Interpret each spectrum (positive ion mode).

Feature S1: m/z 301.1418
{"data": [[87.045,0.044],[90.977,0.342],[95.087,0.051],[109.102,0.054],[113.060,1.000,"C6H9O2+"],[119.086,0.042,"C9H11+"],[125.936,0.046],[184.982,0.048],[230.249,0.067],[233.007,0.053],[233.043,0.062],[239.202,0.077],[256.266,0.093],[261.111,0.055]]}
Call: Tentative composition C16H22NaO4+. This ion alone may not settle the call. (p = 0.57). RT = 393 s

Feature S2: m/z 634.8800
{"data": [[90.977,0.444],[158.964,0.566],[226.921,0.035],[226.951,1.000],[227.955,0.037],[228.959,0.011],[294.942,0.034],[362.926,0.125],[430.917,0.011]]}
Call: Reads as inorganic or metal-containing ion. (p = 0.80). RT = 397 s

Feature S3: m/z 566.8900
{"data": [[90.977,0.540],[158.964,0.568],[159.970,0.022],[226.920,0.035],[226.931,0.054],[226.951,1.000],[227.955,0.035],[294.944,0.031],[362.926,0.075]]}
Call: Reads as inorganic or metal-containing ion. (p = 0.80). RT = 386 s

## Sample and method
Mass spectrometer: Q-Exactive
Preparation in this study: Methanol extracts of Rothia isolates analysed by non-targeted LC-MS/MS on a Q-Exactive.
Extract: methanol
Run type: medium control
Dataset: Rothia Isolates
Keywords: Metabolic profile, Rothia, Valinomycin, non-targeted LC-MS/MS
Accession: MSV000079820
